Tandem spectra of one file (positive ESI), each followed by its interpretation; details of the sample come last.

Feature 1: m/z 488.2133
109.065,54[C7H9O+]  167.071,50[C9H11O3+]  255.102,58[C16H15O3+]  287.128,57  301.107,55  315.123,59  333.134,50  343.117,63[C19H19O6+]  347.149,57[C19H23O6+]  357.132,49  361.128,62[C19H21O7+]  375.144,74[C20H23O7+]  393.156,96  403.133,63  407.174,66  421.147,98  435.156,58  453.176,100[C22H29O10+]
Assignment: C22H34NO11+; most likely C22H30O11 as [M+NH4]+. No structure assigned. Estimated probability 0.74. Eluted at 6.2 min.

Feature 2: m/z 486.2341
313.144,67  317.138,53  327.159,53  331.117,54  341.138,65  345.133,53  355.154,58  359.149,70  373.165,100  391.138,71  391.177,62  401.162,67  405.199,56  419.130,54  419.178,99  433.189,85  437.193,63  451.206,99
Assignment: Composition C23H36NO10+; not identified further. Eluted at 6.6 min.

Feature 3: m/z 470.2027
283.133,28  297.112,35  315.123,35  329.138,37[C19H21O5+]  343.117,31[C19H19O6+]  343.155,32[C20H23O5+]  357.133,50[C20H21O6+]  357.171,35[C21H25O5+]  375.144,55[C20H23O7+]  375.182,29  385.167,32  389.159,33[C21H25O7+]  403.138,41  403.176,36  417.144,45  417.203,29  421.140,40  435.157,100
Assignment: C22H32NO10+; most likely C22H28O10 as [M+NH4]+. No structure assigned. Estimated probability 0.95. Eluted at 6.8 min.

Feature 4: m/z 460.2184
227.109,43  245.117,46[C15H17O3+]  273.112,48  287.128,67  305.138,50  315.123,55[C18H19O5+]  333.133,71[C18H21O6+]  347.150,71[C19H23O6+]  351.144,44[C18H23O7+]  361.128,46[C19H21O7+]  365.160,74[C19H25O7+]  375.143,63[C20H23O7+]  379.138,49[C19H23O8+]  393.155,100[C20H25O8+]  406.295,48  407.170,62[C21H27O8+]  411.170,75  425.183,74
Assignment: C21H34NO10+; most likely C21H30O10 as [M+NH4]+. No structure assigned. Estimated probability 0.87. Eluted at 6.7 min.

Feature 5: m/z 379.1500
217.099,8  241.099,11  245.093,6  249.124,6[C13H17N2O3+]  254.102,6[C12H16NO5+]  259.108,14[C14H15N2O3+]  273.124,17[C15H17N2O3+]  277.118,5[C14H17N2O4+]  291.134,50[C15H19N2O4+]  301.117,6[C13H19NO7+•]  304.118,4[C16H18NO5+]  305.113,6[C15H17N2O5+]  309.145,5[C15H21N2O5+]  319.128,8  347.121,4  351.155,22[C17H23N2O6+]  361.168,3  379.149,100[C18H23N2O7+ precursor]
Assignment: Ion formula probably C18H23N2O7+. Estimated probability 0.89. Eluted at 5.8 min.

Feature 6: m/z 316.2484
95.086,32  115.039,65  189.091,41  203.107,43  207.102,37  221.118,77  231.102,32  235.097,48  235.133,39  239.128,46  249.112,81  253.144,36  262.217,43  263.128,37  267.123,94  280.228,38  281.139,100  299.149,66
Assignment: Neutral losses: 2 H2O to 280.228, 3 H2O to 262.217. Fragments with one fitting formula: 115.039 C5H7O3+, 95.086 C7H11+. Eluted at 6.5 min.

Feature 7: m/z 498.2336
109.065,56[C7H9O+]  119.086,46[C9H11+]  133.101,48[C10H13+]  283.133,47  325.144,59  339.159,44[C21H23O4+]  343.154,52  353.138,47[C21H21O5+]  371.149,66[C21H23O6+]  385.163,80  389.162,52  403.178,77  413.155,53  431.169,92  445.175,51  449.184,78  463.193,100  481.212,45
Assignment: C24H36NO10+; most likely C24H32O10 as [M+NH4]+. No structure assigned. Estimated probability 0.95. Eluted at 7.3 min.

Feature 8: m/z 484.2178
269.117,39  283.133,41  311.128,54  329.138,50  339.122,39[C20H19O5+]  343.155,49[C20H23O5+]  357.133,46[C20H21O6+]  357.171,39[C21H25O5+]  371.149,65[C21H23O6+]  375.142,40  389.159,73[C21H25O7+]  403.175,44[C22H27O7+]  417.151,91  421.188,39  431.208,46  435.163,69  449.176,100  467.191,44[C23H31O10+]
Assignment: Composition C23H34NO10+; not identified further. Estimated probability 1.00. Eluted at 6.8 min.

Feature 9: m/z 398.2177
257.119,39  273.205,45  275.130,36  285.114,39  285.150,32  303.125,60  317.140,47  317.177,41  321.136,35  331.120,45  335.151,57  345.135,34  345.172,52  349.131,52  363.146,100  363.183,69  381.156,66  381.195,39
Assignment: No confident match or formula. Eluted at 6.2 min.

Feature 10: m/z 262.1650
93.070,5[C7H9+]  107.086,4  109.065,25[C7H9O+]  111.081,8[C7H11O+]  115.039,3  125.096,3  127.075,8[C7H11O2+]  135.080,4[C9H11O+]  139.075,2  153.091,11[C9H13O2+]  155.070,100  163.076,14[C10H11O2+]  167.107,11[C10H15O2+]  171.102,9[C9H15O3+]  195.102,9[C11H15O3+]  199.133,14[C11H19O3+]  213.112,44[C11H17O4+]  227.128,3
Assignment: C12H24NO5+; most likely C12H20O5 as [M+NH4]+. No structure assigned. Estimated probability 0.99. Eluted at 6.5 min.

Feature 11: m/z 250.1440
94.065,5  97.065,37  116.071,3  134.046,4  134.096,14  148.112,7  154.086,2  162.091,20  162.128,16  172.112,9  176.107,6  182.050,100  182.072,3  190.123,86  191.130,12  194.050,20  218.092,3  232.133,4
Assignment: Neutral losses: C2H4O2 to 190.123. Fragments with one fitting formula: 172.112 C12H14N+, 162.128 C11H16N+, 148.112 C10H14N+, 134.096 C9H12N+, 97.065 C6H9O+, 94.065 C6H8N+. Eluted at 6.9 min.

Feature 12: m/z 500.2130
95.049,47[C6H7O+]  109.065,50[C7H9O+]  299.128,50  327.123,49  345.133,47  355.117,47[C20H19O6+]  355.154,47[C21H23O5+]  359.149,52[C20H23O6+]  369.132,46  373.126,52  387.143,67[C21H23O7+]  387.181,52[C22H27O6+]  405.152,79  419.169,52[C22H27O8+]  433.142,76  447.215,48  451.157,51  465.167,100
Assignment: C23H34NO11+; most likely C23H30O11 as [M+NH4]+. No structure assigned. Estimated probability 0.95. Eluted at 6.3 min.

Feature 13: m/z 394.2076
83.049,22[C5H7O+]  97.065,12[C6H9O+]  111.044,89[C6H7O2+]  115.075,32[C6H11O2+]  129.055,31[C6H9O3+]  143.071,43[C7H11O3+]  161.081,20[C7H13O4+]  185.081,29[C9H13O4+]  190.159,26[C13H20N+]  217.107,87[C10H17O5+]  233.117,9[C14H17O3+]  299.128,10  299.164,9  331.154,10  341.176,9  359.173,100  377.159,24  377.198,17
Assignment: Composition C17H32NO9+; not identified further. Estimated probability 1.00. Eluted at 7.2 min.

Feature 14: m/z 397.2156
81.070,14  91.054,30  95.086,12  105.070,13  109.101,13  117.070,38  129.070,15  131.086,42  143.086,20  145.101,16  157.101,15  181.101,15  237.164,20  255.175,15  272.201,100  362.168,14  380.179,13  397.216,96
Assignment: Candidate ion formulas, none certain: C20H33N2O4S+ (88% of fragment height). The first would be C20H32N2O4S as [M+H]+. Assuming C20H33N2O4S+: main product ions: 272.201 C18H26NO+, 255.175 C18H23O+, 157.101 C12H13+, 145.101 C11H13+, 143.086 C11H11+, 131.086 C10H11+, 129.070 C10H9+, 117.070 C9H9+, 109.101 C8H13+, 105.070 C8H9+, 95.086 C7H11+, 91.054 C7H7+, 81.070 C6H9+. Eluted at 6.2 min.

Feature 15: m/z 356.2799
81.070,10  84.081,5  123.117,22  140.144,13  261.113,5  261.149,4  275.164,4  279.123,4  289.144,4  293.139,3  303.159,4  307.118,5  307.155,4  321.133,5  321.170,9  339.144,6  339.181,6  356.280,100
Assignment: Ion formula probably C20H38NO4+. This scan alone may not settle the call. Eluted at 7.2 min.

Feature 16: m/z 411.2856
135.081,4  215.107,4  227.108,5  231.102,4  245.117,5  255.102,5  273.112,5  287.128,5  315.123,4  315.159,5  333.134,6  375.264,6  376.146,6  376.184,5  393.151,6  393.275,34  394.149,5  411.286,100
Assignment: Ion formula probably C22H39N2O5+. Eluted at 6.2 min.

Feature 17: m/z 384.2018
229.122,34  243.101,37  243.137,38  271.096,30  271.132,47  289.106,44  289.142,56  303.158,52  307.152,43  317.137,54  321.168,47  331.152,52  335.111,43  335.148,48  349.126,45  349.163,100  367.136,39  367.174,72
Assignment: Composition C19H30NO7+; not identified further. This scan alone may not settle the call. Eluted at 6.6 min.

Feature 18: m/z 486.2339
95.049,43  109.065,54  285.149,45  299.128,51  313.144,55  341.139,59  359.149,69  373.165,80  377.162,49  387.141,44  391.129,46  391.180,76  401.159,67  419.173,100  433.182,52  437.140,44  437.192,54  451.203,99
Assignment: Composition C23H36NO10+; not identified further. Eluted at 7.0 min.

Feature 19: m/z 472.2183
257.118,42[C16H17O3+]  285.112,42  299.128,61  303.123,39  317.139,55  327.123,52[C19H19O5+]  331.154,48[C19H23O5+]  345.133,62[C19H21O6+]  359.149,78[C20H23O6+]  363.144,43[C19H23O7+]  373.127,39[C20H21O7+]  377.161,89[C20H25O7+]  387.139,46  391.180,41  405.153,100  419.164,49  423.168,74  437.181,95[C22H29O9+]
Assignment: Composition C22H34NO10+; not identified further. Estimated probability 0.99. Eluted at 6.9 min.

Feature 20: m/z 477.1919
75.044,14[C3H7O2+]  86.097,42[C5H12N+]  87.008,41[C3H3O3+]  105.018,15[C3H5O4+]  129.070,15[C10H9+]  143.034,100[C6H7O4+]  143.086,46[C11H11+]  161.045,63[C6H9O5+]  165.047,22[C10H10Cl+]  171.113,97[C8H15N2O2+]  172.097,26[C8H14NO3+]  179.062,14[C11H12Cl+]  203.139,78[C9H19N2O3+]  205.053,22[C11H10ClN2+]  223.064,91[C11H12ClN2O+]  265.074,25  445.165,24[C21H31Cl2N2O4+]  477.192,79[C22H35Cl2N2O5+ precursor]
Assignment: Ion formula probably C22H35Cl2N2O5+. Estimated probability 0.69. Eluted at 6.9 min.

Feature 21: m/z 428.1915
273.112,60  287.128,66[C17H19O4+]  301.144,62[C18H21O4+]  315.123,58[C18H19O5+]  315.159,88[C19H23O4+]  333.133,92[C18H21O6+]  333.170,63[C19H25O5+]  343.155,64  347.186,55  351.144,57[C18H23O7+]  361.128,78[C19H21O7+]  361.165,93  365.160,65[C19H25O7+]  375.181,73  379.138,90[C19H23O8+]  379.177,65  393.153,89  393.192,100
Assignment: C20H30NO9+; most likely C20H26O9 as [M+NH4]+. No structure assigned. Estimated probability 0.98. Eluted at 6.9 min.

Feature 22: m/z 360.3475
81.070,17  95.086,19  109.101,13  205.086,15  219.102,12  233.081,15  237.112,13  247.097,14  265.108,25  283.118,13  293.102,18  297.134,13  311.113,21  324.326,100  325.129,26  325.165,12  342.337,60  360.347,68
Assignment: C21H46NO3+; most likely C21H45NO3 as [M+H]+. No structure assigned. Eluted at 6.1 min.

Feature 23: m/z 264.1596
91.054,16[C7H7+]  114.092,4  131.086,3  145.101,3  155.107,2  173.096,5[C12H13O+]  176.107,12[C11H14NO+]  190.123,100[C12H16NO+]  204.101,3  219.175,36  232.097,5  247.133,3  264.160,9[C15H22NO3+ precursor]
Assignment: C15H22NO3+; most likely C15H21NO3 as [M+H]+. No structure assigned. Estimated probability 0.72. Eluted at 6.9 min.

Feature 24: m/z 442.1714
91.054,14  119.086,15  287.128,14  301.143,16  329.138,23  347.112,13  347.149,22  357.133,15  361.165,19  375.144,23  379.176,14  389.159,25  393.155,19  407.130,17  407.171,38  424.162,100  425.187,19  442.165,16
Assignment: Ion formula probably C20H28NO10+. This scan alone may not settle the call. Eluted at 5.9 min.

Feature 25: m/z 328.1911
91.054,32[C7H7+]  131.086,30[C10H11+]  145.101,36[C11H13+]  155.086,40[C12H11+]  173.096,41[C12H13O+]  190.123,100[C12H16NO+]  205.123,35[C13H17O2+]  219.102,25[C13H15O3+]  223.150,26  233.117,48[C14H17O3+]  251.125,34  261.113,39  265.144,44  268.170,70[C18H22NO+]  279.123,55  293.139,74  311.149,66  328.189,32[C20H26NO3+ precursor]
Assignment: Ion formula probably C20H26NO3+. Estimated probability 0.52. Eluted at 7.3 min.

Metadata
Source given for the study: Ocean Environmental Samples
MS platform: Q Exactive
Method: Q Exactive LC-MS
Project: 220420 PlumesBlooms EnvMetabOrbi
Tags: Ocean
Accession: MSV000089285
